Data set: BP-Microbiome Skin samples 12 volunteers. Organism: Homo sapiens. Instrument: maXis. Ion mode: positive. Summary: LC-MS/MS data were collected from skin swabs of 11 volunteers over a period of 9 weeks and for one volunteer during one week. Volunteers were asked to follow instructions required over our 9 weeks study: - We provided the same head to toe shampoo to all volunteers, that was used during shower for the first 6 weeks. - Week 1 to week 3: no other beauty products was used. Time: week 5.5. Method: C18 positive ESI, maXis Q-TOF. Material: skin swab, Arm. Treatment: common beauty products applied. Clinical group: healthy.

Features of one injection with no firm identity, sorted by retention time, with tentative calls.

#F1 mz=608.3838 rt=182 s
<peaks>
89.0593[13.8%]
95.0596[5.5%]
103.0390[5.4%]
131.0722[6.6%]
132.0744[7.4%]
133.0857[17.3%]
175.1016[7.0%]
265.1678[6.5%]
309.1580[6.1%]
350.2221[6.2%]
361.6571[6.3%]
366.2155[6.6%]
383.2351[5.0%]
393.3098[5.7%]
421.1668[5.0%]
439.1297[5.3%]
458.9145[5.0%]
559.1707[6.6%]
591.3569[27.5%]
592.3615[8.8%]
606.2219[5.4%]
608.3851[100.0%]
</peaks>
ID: Precursor loses NH3 to 591.3569. Ion formula probably C26H58NO14+. This scan alone may not settle the call.

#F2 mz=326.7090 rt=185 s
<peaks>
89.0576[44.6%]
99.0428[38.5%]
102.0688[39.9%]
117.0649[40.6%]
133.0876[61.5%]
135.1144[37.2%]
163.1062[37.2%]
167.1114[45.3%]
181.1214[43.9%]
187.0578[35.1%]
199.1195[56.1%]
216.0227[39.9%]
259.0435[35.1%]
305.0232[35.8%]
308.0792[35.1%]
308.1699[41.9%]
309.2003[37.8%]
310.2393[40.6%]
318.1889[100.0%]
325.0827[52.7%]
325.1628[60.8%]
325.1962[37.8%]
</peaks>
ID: Small ions: 117.0649 C4H9N2O2+.

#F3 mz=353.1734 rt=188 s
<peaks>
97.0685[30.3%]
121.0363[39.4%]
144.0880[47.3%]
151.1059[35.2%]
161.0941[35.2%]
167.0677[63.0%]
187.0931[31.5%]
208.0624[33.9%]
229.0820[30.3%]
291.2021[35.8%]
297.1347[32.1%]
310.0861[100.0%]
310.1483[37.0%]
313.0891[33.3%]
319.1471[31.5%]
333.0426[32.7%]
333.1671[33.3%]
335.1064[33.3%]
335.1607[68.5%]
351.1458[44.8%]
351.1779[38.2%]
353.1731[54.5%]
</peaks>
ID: Precursor loses H2O to 335.1607, HF to 333.1671.

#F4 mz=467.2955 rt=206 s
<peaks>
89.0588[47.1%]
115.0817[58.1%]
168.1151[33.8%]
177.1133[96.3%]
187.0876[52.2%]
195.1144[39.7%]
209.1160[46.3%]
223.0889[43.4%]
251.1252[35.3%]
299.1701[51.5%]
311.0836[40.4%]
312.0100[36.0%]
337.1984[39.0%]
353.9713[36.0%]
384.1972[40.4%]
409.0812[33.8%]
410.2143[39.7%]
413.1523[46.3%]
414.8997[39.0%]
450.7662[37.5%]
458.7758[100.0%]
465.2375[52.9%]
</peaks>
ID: Small ions: 89.0588 C4H9O2+. Often a marker: 89.0588 (polyethylene glycol unit); isomers are possible.

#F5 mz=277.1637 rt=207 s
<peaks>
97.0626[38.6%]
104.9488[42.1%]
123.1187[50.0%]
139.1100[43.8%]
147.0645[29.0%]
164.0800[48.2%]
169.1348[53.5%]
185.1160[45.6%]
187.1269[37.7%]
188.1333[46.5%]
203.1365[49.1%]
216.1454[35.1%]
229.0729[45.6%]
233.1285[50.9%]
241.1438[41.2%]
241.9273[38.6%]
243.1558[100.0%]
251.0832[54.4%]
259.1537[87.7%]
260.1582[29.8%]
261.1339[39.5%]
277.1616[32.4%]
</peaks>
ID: Precursor loses H2O to 259.1537, 2 H2O to 241.1438. Small ions: 169.1348 C9H17N2O+.

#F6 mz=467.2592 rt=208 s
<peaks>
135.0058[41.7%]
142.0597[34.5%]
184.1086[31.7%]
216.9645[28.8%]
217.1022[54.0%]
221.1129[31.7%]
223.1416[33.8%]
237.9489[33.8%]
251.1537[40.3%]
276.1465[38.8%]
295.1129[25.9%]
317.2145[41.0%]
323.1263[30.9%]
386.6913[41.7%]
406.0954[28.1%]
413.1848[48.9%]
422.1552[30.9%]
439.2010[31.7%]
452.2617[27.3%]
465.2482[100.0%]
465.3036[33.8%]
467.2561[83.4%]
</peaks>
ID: Small ions: 142.0597 C5H8N3O2+.

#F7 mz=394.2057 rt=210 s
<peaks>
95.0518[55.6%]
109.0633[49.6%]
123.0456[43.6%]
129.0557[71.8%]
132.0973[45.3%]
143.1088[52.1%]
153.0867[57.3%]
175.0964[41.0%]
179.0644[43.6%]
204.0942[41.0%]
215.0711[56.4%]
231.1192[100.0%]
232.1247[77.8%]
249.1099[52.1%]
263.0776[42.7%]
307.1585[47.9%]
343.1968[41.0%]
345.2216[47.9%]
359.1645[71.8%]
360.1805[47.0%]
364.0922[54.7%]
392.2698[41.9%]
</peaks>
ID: Unassigned.

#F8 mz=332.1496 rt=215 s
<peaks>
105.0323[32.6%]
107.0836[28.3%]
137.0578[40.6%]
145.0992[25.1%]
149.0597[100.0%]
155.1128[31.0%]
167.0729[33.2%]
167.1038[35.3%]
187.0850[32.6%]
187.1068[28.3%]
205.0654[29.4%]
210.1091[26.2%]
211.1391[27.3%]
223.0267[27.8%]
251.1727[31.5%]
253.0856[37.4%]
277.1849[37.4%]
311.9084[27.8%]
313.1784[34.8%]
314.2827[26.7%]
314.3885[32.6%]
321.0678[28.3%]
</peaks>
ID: Fragment formulas: 253.0856 C16H13O3+, 205.0654 C15H9O+, 149.0597 C9H9O2+, 105.0323 C7H5O+. Ion formula probably C18H22NO5+. Some main peaks are unassigned, so the spectrum may be mixed.

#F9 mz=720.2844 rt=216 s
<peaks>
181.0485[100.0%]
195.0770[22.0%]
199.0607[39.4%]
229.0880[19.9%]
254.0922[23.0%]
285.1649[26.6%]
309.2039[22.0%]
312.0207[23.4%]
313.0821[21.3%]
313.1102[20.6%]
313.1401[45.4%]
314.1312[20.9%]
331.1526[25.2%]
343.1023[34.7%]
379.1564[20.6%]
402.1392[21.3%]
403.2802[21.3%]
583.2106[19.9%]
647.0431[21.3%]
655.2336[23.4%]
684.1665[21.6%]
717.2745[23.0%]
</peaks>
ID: Tentative formulas, best first: C28H51NO18P+ (score 0.12, explains 87%).

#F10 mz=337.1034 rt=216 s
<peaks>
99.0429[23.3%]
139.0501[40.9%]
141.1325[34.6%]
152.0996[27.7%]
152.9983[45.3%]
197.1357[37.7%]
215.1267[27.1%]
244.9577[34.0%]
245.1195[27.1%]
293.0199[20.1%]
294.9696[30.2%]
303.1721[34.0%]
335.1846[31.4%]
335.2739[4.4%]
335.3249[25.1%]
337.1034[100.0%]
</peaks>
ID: Ion formula probably C18H18NaO5+. This ion alone may not settle the call.

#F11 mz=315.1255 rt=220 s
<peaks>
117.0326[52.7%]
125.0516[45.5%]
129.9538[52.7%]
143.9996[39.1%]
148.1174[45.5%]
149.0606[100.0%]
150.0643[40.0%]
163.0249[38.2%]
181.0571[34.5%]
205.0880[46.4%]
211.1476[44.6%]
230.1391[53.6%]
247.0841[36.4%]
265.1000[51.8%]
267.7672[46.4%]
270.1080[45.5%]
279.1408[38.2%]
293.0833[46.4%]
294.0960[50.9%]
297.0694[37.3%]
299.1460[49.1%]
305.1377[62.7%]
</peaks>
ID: Ion formula probably C18H19O5+. This scan alone may not settle the call. Some main peaks are unassigned, so the spectrum may be mixed.

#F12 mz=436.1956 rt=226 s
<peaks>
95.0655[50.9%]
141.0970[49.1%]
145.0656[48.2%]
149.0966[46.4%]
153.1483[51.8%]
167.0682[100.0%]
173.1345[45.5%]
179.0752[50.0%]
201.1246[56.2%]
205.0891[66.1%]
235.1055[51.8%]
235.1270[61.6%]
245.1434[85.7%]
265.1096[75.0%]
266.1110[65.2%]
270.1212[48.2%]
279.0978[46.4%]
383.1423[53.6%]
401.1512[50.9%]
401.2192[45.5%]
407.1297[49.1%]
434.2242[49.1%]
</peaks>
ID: Ion formula probably C22H30NO8+. This scan alone may not settle the call. Some main peaks are unassigned, so the spectrum may be mixed.

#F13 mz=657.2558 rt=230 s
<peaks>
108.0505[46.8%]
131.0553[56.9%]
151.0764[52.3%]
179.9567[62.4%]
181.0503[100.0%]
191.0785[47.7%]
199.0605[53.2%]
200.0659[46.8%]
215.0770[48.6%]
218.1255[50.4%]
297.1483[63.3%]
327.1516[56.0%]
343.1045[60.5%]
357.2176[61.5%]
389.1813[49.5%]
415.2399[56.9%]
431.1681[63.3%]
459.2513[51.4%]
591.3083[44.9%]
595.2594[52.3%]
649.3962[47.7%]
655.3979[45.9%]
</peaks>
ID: Ion formula probably C34H41O13+. This ion alone may not settle the call.

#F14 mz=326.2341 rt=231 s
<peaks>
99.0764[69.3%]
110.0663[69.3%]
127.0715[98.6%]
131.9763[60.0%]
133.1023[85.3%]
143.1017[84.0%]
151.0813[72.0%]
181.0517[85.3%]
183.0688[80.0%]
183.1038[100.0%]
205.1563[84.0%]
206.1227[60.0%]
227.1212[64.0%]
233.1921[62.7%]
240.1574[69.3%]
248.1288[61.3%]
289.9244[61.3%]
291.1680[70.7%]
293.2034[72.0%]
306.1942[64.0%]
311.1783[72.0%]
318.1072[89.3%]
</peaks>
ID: Ion formula probably C18H32NO4+. This scan alone may not settle the call. Some main peaks are unassigned, so the spectrum may be mixed.

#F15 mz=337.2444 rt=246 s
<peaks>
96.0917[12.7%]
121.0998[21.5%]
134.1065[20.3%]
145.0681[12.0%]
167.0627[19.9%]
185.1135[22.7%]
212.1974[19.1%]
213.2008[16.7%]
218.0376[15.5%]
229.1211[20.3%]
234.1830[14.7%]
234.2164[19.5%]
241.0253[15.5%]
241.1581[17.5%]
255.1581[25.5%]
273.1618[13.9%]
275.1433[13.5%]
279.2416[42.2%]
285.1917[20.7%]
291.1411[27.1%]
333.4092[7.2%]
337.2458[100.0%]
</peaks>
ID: Ion formula probably C17H34N2NaO3+. This scan alone may not settle the call.

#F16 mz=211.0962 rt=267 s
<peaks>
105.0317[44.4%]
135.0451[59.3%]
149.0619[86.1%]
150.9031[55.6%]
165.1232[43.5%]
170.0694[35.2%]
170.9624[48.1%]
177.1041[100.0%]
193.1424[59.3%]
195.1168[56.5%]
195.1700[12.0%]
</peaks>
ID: Ion formula probably C11H15O4+. Some main peaks are unassigned, so the spectrum may be mixed.

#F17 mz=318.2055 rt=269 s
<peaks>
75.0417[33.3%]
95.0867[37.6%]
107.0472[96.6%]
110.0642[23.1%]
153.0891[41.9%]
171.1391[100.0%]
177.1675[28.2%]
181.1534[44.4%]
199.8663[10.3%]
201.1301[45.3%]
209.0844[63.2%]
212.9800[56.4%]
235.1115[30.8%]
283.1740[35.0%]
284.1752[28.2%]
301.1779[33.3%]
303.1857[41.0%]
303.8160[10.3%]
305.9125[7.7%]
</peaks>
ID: Precursor loses NH3 to 301.1779. Ion formula probably C19H28NO3+. This scan alone may not settle the call. Some main peaks are unassigned, so the spectrum may be mixed.

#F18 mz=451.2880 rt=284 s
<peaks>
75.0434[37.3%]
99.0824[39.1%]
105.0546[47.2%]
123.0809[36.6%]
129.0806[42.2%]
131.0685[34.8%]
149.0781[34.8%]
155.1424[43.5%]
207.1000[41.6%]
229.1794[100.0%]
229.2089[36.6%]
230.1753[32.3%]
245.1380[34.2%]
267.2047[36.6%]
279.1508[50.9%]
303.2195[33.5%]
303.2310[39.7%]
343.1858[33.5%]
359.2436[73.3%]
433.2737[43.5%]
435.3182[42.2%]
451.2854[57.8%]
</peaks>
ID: Small ions: 105.0546 C4H9O3+, 75.0434 C3H7O2+.

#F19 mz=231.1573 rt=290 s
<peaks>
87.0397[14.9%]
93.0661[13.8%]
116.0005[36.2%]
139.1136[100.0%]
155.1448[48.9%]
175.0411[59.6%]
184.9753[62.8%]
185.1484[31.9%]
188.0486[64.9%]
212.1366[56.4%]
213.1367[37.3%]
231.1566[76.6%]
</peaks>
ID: Ion formula probably C12H23O4+. This scan alone may not settle the call. Some main peaks are unassigned, so the spectrum may be mixed.

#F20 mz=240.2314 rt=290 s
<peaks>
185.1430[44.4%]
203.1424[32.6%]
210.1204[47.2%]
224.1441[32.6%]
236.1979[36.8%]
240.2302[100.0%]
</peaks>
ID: Ion formula probably C15H30NO+. May be an in-source fragment. Some main peaks are unassigned, so the spectrum may be mixed.

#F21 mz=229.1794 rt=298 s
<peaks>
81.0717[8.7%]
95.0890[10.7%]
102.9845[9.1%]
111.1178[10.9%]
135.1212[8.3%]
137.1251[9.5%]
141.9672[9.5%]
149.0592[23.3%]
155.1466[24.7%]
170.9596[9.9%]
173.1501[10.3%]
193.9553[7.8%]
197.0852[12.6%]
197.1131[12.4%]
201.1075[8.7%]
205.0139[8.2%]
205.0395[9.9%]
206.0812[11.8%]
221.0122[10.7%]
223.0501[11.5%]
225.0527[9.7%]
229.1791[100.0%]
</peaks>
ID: Ion formula probably C13H25O3+. This scan alone may not settle the call. Some main peaks are unassigned, so the spectrum may be mixed.

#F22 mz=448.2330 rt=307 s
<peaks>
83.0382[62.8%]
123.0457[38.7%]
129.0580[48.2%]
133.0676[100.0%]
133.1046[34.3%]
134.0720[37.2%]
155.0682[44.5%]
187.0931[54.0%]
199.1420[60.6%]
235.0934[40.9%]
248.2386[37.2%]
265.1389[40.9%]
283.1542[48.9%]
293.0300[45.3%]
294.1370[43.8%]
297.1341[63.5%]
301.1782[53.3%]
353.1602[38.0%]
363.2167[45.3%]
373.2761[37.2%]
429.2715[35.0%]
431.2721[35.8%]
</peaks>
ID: Ion formula probably C24H34NO7+. This ion alone may not settle the call. Some main peaks are unassigned, so the spectrum may be mixed.
